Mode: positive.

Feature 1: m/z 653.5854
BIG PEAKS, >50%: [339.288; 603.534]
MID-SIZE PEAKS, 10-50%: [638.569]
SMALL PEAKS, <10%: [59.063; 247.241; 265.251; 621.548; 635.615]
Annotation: Ion C39H77N2O5+, likely [M+NH4]+ of C39H73NO5; structure open. Retention 8.1 min.

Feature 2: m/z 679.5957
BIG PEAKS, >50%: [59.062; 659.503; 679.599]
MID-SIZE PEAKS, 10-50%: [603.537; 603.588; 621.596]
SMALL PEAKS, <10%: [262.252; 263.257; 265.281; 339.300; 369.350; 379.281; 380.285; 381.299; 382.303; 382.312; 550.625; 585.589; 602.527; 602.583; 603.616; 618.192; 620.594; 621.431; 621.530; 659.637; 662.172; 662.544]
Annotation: Reads as inorganic or metal-containing ion. This scan alone may not settle the call. Retention 8.1 min.

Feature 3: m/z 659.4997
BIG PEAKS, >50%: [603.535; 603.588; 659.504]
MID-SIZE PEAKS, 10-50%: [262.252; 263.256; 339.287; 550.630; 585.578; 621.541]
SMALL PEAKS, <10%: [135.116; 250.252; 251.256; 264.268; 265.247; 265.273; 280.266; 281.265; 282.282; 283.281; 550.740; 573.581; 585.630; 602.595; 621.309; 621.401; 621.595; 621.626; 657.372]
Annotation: The ion is C39H72KO5+. This ion alone may not settle the call. Much of the strong signal is not assigned to this ion. Retention 8.1 min.

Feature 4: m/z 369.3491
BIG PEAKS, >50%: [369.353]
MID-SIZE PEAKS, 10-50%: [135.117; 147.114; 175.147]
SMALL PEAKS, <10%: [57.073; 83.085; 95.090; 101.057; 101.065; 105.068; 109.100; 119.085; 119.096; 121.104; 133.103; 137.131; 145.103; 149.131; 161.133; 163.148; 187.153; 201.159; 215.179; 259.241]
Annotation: The ion is C27H45+. This scan alone may not settle the call. Retention 8.1 min.

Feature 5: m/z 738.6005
BIG PEAKS, >50%: [369.352 [C27H45+]; 738.603 [precursor]]
MID-SIZE PEAKS, 10-50%: [643.530 [C41H71O5+]; 659.507; 679.592; 679.659; 725.221; 725.553]
SMALL PEAKS, <10%: [161.133 [C12H17+]; 317.209; 335.222 [C20H31O4+]; 370.035; 370.355; 371.357; 439.307; 439.349; 465.357 [C28H49O5+]; 577.516 [C37H69O4+]; 580.532 [C36H70NO4+]; 603.529; 603.581; 603.605; 679.506; 703.570 [C47H75O4+]; 720.593 [C47H78NO4+]; 721.575 [C47H77O5+]; 725.482; 725.602]
Annotation: Ion formula probably C47H80NO5+. Retention 8.1 min.

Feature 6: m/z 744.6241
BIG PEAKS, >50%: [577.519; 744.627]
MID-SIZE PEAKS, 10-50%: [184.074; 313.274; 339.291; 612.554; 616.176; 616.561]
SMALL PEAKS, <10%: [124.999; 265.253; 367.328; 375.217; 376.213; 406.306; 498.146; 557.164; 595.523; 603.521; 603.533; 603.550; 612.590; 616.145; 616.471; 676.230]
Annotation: Tentative formulas, best first: C43H87NO6P+ (score 0.45, explains 76%). Retention 8.0 min.

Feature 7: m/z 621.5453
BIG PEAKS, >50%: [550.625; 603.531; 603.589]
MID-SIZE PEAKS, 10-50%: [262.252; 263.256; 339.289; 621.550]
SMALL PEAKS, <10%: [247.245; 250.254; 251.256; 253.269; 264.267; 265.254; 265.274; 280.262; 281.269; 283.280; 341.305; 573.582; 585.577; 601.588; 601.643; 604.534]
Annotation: Ion formula probably C39H73O5+. Retention 8.1 min.

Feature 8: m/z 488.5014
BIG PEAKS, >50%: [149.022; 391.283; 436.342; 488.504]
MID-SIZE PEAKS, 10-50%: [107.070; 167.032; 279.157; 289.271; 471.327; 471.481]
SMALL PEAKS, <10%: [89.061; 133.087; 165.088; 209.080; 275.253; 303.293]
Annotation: Ion formula probably C30H66NO3+. This scan alone may not settle the call. Much of the strong signal is not assigned to this ion. Retention 8.2 min.

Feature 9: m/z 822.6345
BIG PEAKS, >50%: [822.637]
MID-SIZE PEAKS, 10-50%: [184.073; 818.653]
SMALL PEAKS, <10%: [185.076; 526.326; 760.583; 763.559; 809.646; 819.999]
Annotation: Ion formula probably C48H89NO7P+. Retention 7.9 min.

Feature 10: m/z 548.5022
BIG PEAKS, >50%: [419.352 [C27H47O3+]; 475.415 [C31H55O3+]; 548.504 [precursor]]
MID-SIZE PEAKS, 10-50%: [107.049 [C7H7O+]; 149.060 [C9H9O2+]; 167.070 [C9H11O3+]; 531.476 [C35H63O3+]]
SMALL PEAKS, <10%: [121.065; 163.111 [C11H15O+]; 205.122; 219.174; 329.217; 515.412]
Annotation: Likely Irganox 1076, CCCCCCCCCCCCCCCCCCOC(=O)CCc1cc(C(C)(C)C)c(O)c(C(C)(C)C)c1 or a close isomer (C35H62O3, [M+NH4]+). Retention 8.2 min.
Chance of each structure for C35H62O3 [M+NH4]+: Irganox 1076, CCCCCCCCCCCCCCCCCCOC(=O)CCc1cc(C(C)(C)C)c(O)c(C(C)(C)C)c1, p=77% | octadecyl 3-(2,3-ditert-butyl-4-hydroxyphenyl)propanoate, CCCCCCCCCCCCCCCCCCOC(=O)CCc1ccc(O)c(C(C)(C)C)c1C(C)(C)C, p=3% | none of these, p=20%

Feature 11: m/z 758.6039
BIG PEAKS, >50%: [617.587 [C41H77O3+]]
MID-SIZE PEAKS, 10-50%: [184.073 [C5H15NO4P+]]
SMALL PEAKS, <10%: [603.534; 756.153]
Annotation: Ion formula probably C43H85NO7P+. Retention 8.1 min.

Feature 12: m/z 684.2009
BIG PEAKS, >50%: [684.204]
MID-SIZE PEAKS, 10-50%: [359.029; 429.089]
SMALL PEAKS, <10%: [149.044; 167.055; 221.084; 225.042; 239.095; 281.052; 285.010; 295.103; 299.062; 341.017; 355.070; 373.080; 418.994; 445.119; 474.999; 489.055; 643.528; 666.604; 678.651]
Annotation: Reads as siloxane background ion. Retention 8.1 min.

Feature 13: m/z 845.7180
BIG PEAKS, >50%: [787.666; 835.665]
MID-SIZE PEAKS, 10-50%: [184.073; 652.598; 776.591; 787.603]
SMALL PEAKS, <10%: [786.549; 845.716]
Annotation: Ion formula probably C48H97N2O9+. This scan alone may not settle the call. Much of the strong signal is not assigned to this ion. Retention 7.8 min.

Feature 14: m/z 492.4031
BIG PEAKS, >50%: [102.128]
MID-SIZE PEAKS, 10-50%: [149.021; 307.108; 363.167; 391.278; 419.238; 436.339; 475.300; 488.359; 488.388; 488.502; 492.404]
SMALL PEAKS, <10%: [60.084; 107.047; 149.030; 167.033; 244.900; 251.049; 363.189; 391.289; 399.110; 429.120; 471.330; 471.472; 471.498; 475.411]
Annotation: Ion formula probably C30H54NO4+. This scan alone may not settle the call. Much of the strong signal is not assigned to this ion. Retention 8.2 min.

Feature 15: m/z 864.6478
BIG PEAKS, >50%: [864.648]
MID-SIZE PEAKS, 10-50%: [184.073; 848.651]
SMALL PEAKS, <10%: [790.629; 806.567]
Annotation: Ion C50H91NO8P+, likely [M+H]+ of C50H90NO8P; structure open. Retention 7.9 min.

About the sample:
Organism: Mus musculus
Study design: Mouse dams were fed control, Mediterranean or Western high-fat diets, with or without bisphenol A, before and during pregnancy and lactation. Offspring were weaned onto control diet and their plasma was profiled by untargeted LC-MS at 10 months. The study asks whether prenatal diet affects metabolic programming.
Run details: time: 10 months; treatment: maternal Western diet plus BPA; material: plasma
Project: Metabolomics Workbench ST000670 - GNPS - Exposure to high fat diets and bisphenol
